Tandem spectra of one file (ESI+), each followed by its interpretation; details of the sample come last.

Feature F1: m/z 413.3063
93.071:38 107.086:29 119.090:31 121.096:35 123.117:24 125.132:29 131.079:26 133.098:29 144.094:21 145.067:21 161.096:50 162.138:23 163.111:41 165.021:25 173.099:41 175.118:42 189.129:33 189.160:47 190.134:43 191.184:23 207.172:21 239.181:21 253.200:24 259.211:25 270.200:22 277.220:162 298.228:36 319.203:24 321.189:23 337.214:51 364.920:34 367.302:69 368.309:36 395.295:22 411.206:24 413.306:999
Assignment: Tentative composition C27H41O3+. Elutes at 529 s.

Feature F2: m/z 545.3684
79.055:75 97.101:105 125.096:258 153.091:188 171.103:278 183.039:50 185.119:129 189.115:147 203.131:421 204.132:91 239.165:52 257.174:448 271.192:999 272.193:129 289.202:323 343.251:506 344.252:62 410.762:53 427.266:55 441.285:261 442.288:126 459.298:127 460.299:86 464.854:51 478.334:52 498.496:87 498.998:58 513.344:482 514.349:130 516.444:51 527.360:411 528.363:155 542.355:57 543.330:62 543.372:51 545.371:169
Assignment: Precursor loses H2O to 527.360, CH4O to 513.344. Small ions: 97.101 C7H13+, 79.055 C6H7+. Elutes at 531 s.

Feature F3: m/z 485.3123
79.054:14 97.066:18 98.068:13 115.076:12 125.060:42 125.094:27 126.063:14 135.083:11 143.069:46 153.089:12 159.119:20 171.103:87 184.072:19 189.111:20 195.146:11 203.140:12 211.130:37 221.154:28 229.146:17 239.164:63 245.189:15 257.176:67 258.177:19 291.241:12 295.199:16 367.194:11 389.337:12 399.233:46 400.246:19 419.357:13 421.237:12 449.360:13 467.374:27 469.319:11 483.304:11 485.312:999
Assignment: Small ions: 171.103 C9H15O3+, 115.076 C6H11O2+, 79.054 C6H7+. Elutes at 534 s.

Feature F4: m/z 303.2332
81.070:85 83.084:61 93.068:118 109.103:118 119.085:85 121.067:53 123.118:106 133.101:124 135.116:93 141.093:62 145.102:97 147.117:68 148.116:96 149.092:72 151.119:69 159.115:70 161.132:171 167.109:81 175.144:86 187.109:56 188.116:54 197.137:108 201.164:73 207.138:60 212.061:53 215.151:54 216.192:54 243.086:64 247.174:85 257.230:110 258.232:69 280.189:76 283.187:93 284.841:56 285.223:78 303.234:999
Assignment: The ion is C20H31O2+. Elutes at 538 s.

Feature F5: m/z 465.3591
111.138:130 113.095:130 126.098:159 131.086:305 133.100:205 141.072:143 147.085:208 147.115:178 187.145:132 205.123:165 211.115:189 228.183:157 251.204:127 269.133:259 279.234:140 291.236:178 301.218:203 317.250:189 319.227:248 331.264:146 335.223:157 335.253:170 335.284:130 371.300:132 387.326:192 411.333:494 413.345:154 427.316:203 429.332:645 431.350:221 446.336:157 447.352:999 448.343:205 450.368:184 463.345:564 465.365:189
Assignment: Tentative composition C28H49O5+. Elutes at 538 s.

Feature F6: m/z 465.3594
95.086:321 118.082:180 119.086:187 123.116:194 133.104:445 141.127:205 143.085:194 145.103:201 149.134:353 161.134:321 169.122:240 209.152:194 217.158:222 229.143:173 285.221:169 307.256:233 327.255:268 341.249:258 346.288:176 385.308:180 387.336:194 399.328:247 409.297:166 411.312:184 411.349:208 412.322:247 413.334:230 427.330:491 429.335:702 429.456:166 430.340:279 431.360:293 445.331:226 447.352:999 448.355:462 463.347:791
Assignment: Tentative composition C28H49O5+. Elutes at 539 s.

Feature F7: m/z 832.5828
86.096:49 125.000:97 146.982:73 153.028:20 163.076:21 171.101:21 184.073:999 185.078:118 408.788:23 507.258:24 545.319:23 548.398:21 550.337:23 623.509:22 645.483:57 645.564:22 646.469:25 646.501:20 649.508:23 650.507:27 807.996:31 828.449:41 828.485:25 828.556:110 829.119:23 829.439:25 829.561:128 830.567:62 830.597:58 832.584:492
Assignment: Likely the lipid PC 40:7 (C48H82NO8P, [M+H]+). Elutes at 539 s.
Annotated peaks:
- 832.584 C48H83NO8P+ precursor
- 184.073 C5H15NO4P+
- 125.000 C2H6O4P+
- 86.096 C5H12N+

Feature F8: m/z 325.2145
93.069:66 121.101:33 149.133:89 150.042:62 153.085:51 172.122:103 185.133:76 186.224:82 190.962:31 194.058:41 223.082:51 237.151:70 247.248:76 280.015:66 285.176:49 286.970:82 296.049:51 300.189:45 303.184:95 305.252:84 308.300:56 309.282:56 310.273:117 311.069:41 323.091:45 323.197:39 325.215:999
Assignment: The ion is C20H30NaO2+. This ion alone may not settle the call. Elutes at 540 s.

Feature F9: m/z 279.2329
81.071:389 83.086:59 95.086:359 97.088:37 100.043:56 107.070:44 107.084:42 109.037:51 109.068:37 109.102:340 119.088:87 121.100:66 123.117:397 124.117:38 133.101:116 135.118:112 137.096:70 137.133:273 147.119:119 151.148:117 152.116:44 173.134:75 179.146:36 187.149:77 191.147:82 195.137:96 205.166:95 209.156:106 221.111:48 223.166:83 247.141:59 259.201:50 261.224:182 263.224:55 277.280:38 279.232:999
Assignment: Likely the lipid FA 18:3 (C18H30O2, [M+H]+). Elutes at 540 s.
Annotated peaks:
- 279.232 C18H31O2+ precursor
- 195.137 C12H19O2+ (loss of C6H12)
- 151.148 C11H19+
- 137.133 C10H17+
- 137.096 C9H13O+
- 135.118 C10H15+
- 123.117 C9H15+
- 109.102 C8H13+
- 95.086 C7H11+
- 83.086 C6H11+
- 81.071 C6H9+

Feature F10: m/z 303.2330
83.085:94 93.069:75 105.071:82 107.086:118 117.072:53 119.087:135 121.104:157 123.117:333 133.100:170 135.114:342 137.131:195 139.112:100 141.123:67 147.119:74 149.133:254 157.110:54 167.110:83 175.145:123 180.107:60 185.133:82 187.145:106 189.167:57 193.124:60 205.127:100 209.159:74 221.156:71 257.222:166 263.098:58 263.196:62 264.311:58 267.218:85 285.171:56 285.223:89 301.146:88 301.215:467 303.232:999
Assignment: The ion is C20H31O2+. Elutes at 540 s.

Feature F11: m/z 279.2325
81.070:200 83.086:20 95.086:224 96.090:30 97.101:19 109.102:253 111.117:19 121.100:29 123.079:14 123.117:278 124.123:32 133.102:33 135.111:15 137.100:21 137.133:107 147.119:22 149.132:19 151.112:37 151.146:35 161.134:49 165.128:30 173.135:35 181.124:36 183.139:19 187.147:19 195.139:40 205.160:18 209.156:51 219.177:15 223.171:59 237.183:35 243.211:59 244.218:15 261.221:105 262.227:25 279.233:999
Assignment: Likely the lipid FA 18:3 (C18H30O2, [M+H]+). Elutes at 541 s.
Annotated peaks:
- 279.233 C18H31O2+ precursor
- 261.221 C18H29O+ (loss of H2O)
- 243.211 C18H27+ (loss of 2 H2O)
- 223.171 C14H23O2+ (loss of C4H8)
- 205.160 C14H21O+ (loss of C4H10O)
- 195.139 C12H19O2+ (loss of C6H12)
- 183.139 C11H19O2+ (loss of C7H12)
- 165.128 C11H17O+
- 161.134 C12H17+
- 151.112 C10H15O+
- 149.132 C11H17+
- 137.133 C10H17+
- 133.102 C10H13+
- 123.117 C9H15+
- 111.117 C8H15+
- 109.102 C8H13+
- 97.101 C7H13+
- 95.086 C7H11+
- 83.086 C6H11+
- 81.070 C6H9+

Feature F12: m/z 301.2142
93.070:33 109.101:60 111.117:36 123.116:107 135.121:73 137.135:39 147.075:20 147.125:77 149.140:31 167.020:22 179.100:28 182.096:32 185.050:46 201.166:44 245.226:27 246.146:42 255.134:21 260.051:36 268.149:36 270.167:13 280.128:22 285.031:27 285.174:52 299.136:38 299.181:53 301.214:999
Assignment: The ion is C18H30NaO2+. This ion alone may not settle the call. Elutes at 542 s.

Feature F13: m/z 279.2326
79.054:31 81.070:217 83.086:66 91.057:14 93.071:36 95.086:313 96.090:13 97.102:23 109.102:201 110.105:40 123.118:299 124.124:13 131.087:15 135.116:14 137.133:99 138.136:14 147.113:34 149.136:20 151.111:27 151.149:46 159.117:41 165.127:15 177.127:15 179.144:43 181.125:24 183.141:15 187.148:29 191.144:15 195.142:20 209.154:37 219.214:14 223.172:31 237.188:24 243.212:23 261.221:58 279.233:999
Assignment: Likely the lipid FA 18:3 (C18H30O2, [M+H]+). Elutes at 542 s.
Annotated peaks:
- 279.233 C18H31O2+ precursor
- 261.221 C18H29O+ (loss of H2O)
- 243.212 C18H27+ (loss of 2 H2O)
- 209.154 C13H21O2+ (loss of C5H10)
- 191.144 C13H19O+ (loss of C5H12O)
- 179.144 C12H19O+
- 151.149 C11H19+
- 137.133 C10H17+
- 131.087 C10H11+
- 123.118 C9H15+
- 109.102 C8H13+
- 97.102 C7H13+
- 95.086 C7H11+
- 93.071 C7H9+
- 83.086 C6H11+
- 81.070 C6H9+
- 79.054 C6H7+

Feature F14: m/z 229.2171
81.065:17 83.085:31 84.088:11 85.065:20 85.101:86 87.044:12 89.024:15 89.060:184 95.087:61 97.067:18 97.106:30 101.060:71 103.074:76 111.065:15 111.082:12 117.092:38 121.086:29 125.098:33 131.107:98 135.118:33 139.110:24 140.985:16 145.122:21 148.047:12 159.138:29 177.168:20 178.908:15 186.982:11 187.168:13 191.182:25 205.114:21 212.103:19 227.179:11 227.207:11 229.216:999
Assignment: Ion C14H29O2+, likely [M+H]+ of C14H28O2; structure open. A better scan would help confirm this. Elutes at 542 s.
Annotated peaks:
- 229.216 C14H29O2+ precursor
- 159.138 C9H19O2+ (loss of C5H10)
- 145.122 C8H17O2+ (loss of C6H12)
- 131.107 C7H15O2+ (loss of C7H14)
- 117.092 C6H13O2+
- 111.082 C7H11O+
- 101.060 C5H9O2+
- 87.044 C4H7O2+
- 85.101 C6H13+
- 85.065 C5H9O+

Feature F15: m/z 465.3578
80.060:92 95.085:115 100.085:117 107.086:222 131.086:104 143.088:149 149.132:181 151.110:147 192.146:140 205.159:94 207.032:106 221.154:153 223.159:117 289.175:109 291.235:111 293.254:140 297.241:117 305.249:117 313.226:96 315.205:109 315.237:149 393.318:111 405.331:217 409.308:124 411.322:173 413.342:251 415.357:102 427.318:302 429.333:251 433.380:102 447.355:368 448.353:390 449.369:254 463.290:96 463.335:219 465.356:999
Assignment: Tentative composition C28H49O5+. Elutes at 545 s.

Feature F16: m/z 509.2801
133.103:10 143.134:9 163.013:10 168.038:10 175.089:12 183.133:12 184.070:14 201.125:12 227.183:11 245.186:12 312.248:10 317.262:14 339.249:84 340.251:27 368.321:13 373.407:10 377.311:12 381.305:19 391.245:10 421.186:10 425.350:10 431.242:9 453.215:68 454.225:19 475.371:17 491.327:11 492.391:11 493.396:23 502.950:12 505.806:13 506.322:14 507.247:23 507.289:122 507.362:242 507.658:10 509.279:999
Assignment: Tentative composition C29H43NaO4P+. This ion alone may not settle the call. Elutes at 547 s.

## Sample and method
Organism or sample type: Homo sapiens
Instrument: maXis 4G
Preparation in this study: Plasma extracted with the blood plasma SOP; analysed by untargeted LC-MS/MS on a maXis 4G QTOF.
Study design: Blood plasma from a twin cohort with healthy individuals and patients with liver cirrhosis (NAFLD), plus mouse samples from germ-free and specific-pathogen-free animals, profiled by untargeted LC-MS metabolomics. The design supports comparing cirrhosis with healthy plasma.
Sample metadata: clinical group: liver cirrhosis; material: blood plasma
Title: Nobel twin study blood plasma
Keywords: blood, serum, twins, NAFLD, Cirrhosis
